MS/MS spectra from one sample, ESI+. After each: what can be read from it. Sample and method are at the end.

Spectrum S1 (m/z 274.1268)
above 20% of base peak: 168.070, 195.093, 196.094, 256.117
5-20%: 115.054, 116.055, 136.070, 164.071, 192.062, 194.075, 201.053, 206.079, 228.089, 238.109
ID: Ion formula C15H17N2O3+; adduct and structure open. What was isolated is the M+1 isotope of that ion. Observed at 5.4 min.

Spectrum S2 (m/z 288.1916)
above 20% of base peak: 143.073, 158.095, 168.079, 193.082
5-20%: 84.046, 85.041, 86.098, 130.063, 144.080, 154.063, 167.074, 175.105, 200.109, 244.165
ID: Best ion formula, uncertain: C13H26N3O4+. This spectrum alone may not be enough to confirm it. Confidence 0.59. Observed at 5.4 min.
Fragment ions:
143.073 C10H9N+•
168.079 C9H12O3+•
244.165 C11H22N3O3+ (loss of C2H4O)

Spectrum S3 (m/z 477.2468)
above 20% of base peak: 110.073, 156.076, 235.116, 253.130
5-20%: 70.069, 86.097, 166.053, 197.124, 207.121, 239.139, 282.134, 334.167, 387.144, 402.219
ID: Ion C22H33N6O6+, likely [M+H]+ of C22H32N6O6; structure open. Confidence 0.88. Observed at 5.5 min.
Fragment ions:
86.097 C5H12N+
197.124 C5H17N4O4+
235.116 C6H15N6O4+
239.139 C12H19N2O3+
253.130 C11H17N4O3+

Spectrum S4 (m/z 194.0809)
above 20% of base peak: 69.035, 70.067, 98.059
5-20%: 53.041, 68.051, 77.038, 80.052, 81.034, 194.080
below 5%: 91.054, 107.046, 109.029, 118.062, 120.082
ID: Ion formula C10H12NO3+; adduct and structure open. A better scan would help confirm this. Some main peaks are unassigned, so the spectrum may be mixed. Observed at 5.5 min.

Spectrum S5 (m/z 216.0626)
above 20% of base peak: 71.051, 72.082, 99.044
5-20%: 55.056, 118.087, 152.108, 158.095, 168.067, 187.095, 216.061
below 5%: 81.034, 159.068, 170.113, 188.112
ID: Best ion formula, uncertain: C10H11NNaO3+. This ion alone may not settle the call. Confidence 0.77. Observed at 5.5 min.
Fragment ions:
81.034 C5H5O+ (loss of C5H6NNaO2)
99.044 C5H7O2+ (loss of C5H4NNaO)

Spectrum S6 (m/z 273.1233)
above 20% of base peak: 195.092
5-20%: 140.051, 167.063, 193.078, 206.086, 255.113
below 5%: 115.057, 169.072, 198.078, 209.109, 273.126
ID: Tentatively 4-(9H-Pyrido[3,4-b]indol-1-yl)-1,2,4-butanetriol, OCC(O)CC(O)c1nccc2c1[nH]c1ccccc12 or a related isomer (C15H16N2O3, [M+H]+). Class: Harmala alkaloids. Confidence 0.52. Observed at 5.5 min.
Fragment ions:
140.051 C10H6N+ (loss of C5H11NO3)
193.078 C13H9N2+ (loss of C2H8O3)
195.092 C13H11N2+ (loss of C2H6O3)
209.109 C14H13N2+ (loss of CH2O2 + H2O)
255.113 C15H15N2O2+ (loss of H2O)
273.126 C15H17N2O3+ (precursor)
Ranked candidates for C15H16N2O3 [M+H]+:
4-(9H-Pyrido[3,4-b]indol-1-yl)-1,2,4-butanetriol, OCC(O)CC(O)c1nccc2c1[nH]c1ccccc12, p=0.21
OCC(O)C(O)Cc1nccc2c1[nH]c1ccccc12 (in silico), p=0.04
other, p=0.75

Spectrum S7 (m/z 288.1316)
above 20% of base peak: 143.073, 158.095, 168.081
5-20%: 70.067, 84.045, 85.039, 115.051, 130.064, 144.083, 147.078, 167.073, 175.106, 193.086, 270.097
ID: Best ion formula, uncertain: C15H18N3O3+. A better scan would help confirm this. Confidence 0.59. Observed at 5.5 min.
Fragment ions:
84.045 C4H6NO+
85.039 C3H5N2O+
115.051 C4H7N2O2+ (loss of C11H11NO)
130.064 C9H8N+ (loss of C6H10N2O3)
143.073 C10H9N+•
167.073 C12H9N+•
168.081 C12H10N+ (loss of C3H8N2O3)
193.086 C11H13O3+ (loss of C4H5N3)

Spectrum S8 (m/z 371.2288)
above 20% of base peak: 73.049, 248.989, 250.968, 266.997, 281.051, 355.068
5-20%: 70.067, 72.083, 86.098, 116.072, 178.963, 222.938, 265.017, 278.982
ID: Fragments with one fitting formula: 116.072 C5H10NO2+, 86.098 C5H12N+. Observed at 5.5 min.

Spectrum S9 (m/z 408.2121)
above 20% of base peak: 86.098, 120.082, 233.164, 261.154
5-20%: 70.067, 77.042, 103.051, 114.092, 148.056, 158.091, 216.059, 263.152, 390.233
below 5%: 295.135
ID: Ion C20H30N3O6+, likely [M+H]+ of C20H29N3O6; structure open. Confidence 0.94. Observed at 5.5 min.
Fragment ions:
103.051 C3H7N2O2+
114.092 C6H12NO+
120.082 C8H10N+
233.164 C14H21N2O+ (loss of C6H9NO5)
261.154 C19H19N+•
295.135 C19H19O3+ (loss of CH11N3O3)
Ranked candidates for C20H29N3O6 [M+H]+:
Leu-Phe-Glu, CC(C)CC(N)C(=O)NC(Cc1ccccc1)C(=O)NC(CCC(=O)O)C(=O)O, p=0.28
Ile-Phe-Glu, CCC(C)C(N)C(=O)NC(Cc1ccccc1)C(=O)NC(CCC(=O)O)C(=O)O, p=0.17
other, p=0.55

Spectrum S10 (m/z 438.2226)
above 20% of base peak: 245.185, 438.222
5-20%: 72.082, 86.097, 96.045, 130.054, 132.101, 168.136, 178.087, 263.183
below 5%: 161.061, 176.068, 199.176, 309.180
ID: Fragments with one fitting formula: 86.097 C5H12N+. Observed at 5.5 min.

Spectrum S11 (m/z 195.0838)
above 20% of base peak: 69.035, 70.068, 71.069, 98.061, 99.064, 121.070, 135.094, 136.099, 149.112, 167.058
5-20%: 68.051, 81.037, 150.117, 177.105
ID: Unassigned. Observed at 5.5 min.

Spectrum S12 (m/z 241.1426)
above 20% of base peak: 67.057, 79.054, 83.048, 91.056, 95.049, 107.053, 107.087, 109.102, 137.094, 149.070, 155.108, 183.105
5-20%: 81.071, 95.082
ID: Best ion formula, uncertain: C13H21O4+. Some main peaks are unassigned, so the spectrum may be mixed. Observed at 5.5 min.

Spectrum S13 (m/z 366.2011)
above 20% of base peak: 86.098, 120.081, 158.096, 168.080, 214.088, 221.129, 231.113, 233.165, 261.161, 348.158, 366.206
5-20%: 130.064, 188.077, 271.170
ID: Best ion formula, uncertain: C18H28N3O5+. Confidence 0.60. Observed at 5.5 min.
Fragment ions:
120.081 C8H10N+
158.096 C11H12N+
168.080 C12H10N+ (loss of C6H18N2O5)
221.129 C12H17N2O2+ (loss of C6H11NO3)
231.113 C13H15N2O2+ (loss of C5H13NO3)
233.165 C14H21N2O+ (loss of C4H7NO4)
261.161 C15H21N2O2+ (loss of C3H7NO3)
271.170 C16H21N3O+•
366.206 C18H28N3O5+ (precursor)
Ranked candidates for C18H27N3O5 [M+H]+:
Phe-Leu-Ser, CC(C)CC(NC(=O)C(N)Cc1ccccc1)C(=O)NC(CO)C(=O)O, p=0.19
Phe-Ile-Ser, CCC(C)C(NC(=O)C(N)Cc1ccccc1)C(=O)NC(CO)C(=O)O, p=0.14
Leu-Phe-Ser, CC(C)CC(N)C(=O)NC(Cc1ccccc1)C(=O)NC(CO)C(=O)O, p=0.09
Ile-Phe-Ser, CCC(C)C(N)C(=O)NC(Cc1ccccc1)C(=O)NC(CO)C(=O)O, p=0.04
other, p=0.54

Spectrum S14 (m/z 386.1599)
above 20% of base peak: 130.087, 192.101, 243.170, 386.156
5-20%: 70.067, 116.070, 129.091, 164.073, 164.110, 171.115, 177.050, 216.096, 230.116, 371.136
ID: Fragments with one fitting formula: 130.087 C6H12NO2+, 116.070 C5H10NO2+. Observed at 5.5 min.

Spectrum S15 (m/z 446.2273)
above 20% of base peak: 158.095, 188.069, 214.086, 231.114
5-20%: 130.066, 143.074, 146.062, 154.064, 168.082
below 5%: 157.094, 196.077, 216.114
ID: Fragments with one fitting formula: 130.066 C9H8N+. Tentative formulas, best first: C19H38NNaO7P+ (score 0.35, explains 90%). Observed at 5.5 min.

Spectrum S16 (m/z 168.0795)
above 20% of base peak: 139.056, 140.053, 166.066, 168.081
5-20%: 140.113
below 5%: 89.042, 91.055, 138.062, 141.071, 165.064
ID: Ion formula C12H10N+; adduct and structure open. Possibly formed in the source. Observed at 5.5 min.

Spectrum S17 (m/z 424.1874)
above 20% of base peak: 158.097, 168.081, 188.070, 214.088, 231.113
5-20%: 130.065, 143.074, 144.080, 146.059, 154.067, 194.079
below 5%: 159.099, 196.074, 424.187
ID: Fragments with one fitting formula: 158.097 C11H12N+, 154.067 C11H8N+, 130.065 C9H8N+. Observed at 5.5 min.

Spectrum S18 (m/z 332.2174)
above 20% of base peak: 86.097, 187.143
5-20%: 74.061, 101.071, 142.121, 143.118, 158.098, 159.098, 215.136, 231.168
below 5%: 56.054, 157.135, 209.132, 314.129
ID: Best ion formula, uncertain: C15H30N3O5+. This spectrum alone may not be enough to confirm it. Observed at 5.5 min.

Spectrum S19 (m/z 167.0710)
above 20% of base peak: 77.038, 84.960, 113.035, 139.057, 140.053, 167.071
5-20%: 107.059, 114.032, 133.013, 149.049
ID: Best ion formula, uncertain: C9H11O3+. Possibly formed in the source. Observed at 5.5 min.

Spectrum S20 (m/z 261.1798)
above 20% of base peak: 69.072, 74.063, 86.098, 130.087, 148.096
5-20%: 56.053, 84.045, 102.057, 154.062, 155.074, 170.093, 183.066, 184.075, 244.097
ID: Fragments with one fitting formula: 148.096 C6H14NO3+. Observed at 5.5 min.

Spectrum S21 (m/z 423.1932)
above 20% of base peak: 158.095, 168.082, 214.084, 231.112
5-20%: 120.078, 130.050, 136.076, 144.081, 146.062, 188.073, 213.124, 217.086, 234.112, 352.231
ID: Fragments with one fitting formula: 144.081 C10H10N+, 130.050 C5H8NO3+. Observed at 5.5 min.

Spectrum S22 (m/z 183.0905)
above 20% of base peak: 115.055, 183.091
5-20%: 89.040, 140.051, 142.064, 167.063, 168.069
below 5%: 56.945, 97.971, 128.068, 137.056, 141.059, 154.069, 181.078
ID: Tentatively Harman, Cc1nccc2c1[nH]c1ccccc12 (C12H10N2, [M+H]+). A better scan would help confirm this. Confidence 0.52. Observed at 5.6 min.
Fragment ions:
89.040 C7H5+ (loss of C5H6N2)
115.055 C9H7+ (loss of C3H4N2)
140.051 C10H6N+ (loss of C2H5N)
142.064 C10H8N+ (loss of C2H3N)
168.069 C11H8N2+•
183.091 C12H11N2+ (precursor)
Ranked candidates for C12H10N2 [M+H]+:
Harman, Cc1nccc2c1[nH]c1ccccc12, p=0.52
Marinoquinoline J, Cn1cc2nccc-2c2ccccc21, p=0.04
Cc1[nH]ccc2c3ccccc3nc1-2 (in silico), p=0.04
other, p=0.40

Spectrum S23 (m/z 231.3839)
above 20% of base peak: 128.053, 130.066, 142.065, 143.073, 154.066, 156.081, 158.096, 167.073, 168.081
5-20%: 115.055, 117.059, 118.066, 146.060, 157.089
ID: Unassigned. Observed at 5.6 min.

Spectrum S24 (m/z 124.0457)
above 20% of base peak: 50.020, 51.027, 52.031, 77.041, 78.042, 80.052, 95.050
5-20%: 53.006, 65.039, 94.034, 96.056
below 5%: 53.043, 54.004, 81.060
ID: Mass differences fit CH2O2 to 78.042. Observed at 5.6 min.

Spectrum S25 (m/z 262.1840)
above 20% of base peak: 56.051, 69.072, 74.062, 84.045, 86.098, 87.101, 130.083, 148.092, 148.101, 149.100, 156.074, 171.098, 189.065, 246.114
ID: Fragments with one fitting formula: 86.098 C5H12N+. Observed at 5.6 min.

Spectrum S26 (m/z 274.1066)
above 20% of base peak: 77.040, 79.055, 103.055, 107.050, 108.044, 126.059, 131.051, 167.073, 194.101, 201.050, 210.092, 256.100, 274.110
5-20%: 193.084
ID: Mass differences fit CH2O2 + H2O to 210.092. Fragments with one fitting formula: 103.055 C8H7+, 79.055 C6H7+. Observed at 5.6 min.

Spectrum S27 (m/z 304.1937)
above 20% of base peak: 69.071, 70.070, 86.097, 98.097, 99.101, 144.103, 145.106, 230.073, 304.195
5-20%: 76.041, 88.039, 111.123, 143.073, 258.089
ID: Best ion formula, uncertain: C14H27N2O5+. What was isolated is the M+1 isotope of that ion. Observed at 5.6 min.

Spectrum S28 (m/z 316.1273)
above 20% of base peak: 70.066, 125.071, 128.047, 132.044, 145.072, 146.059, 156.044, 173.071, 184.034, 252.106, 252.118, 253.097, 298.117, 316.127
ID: Ion C16H18N3O4+, likely [M+H]+ of C16H17N3O4; structure open. Confidence 0.94. Observed at 5.6 min.
Fragment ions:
70.066 C4H8N+
125.071 C6H9N2O+ (loss of C10H9NO3)
132.044 C8H6NO+ (loss of C8H12N2O3)
156.044 C10H6NO+ (loss of C6H12N2O3)
173.071 C10H9N2O+ (loss of C6H9NO3)
253.097 C15H13N2O2+ (loss of CH5NO2)
316.127 C16H18N3O4+ (precursor)
Ranked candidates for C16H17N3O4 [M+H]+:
Asperochramide D, O=C1NC(CC2(O)C(=O)Nc3ccccc32)C(=O)N2CCCC12, p=0.23
O=C1C2CC3(O)c4cccc(O)c4NC3N2C(=O)C2CCCN12 (in silico), p=0.03
other, p=0.74

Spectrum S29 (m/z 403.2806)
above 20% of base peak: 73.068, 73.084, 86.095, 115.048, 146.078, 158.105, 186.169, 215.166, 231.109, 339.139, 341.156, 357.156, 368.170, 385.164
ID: No confident match or formula. Observed at 5.6 min.

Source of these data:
Source given for the study: vinegar
MS platform: Agilent 5977B,  TripleTOF5600
Material: commercial vinegar
Data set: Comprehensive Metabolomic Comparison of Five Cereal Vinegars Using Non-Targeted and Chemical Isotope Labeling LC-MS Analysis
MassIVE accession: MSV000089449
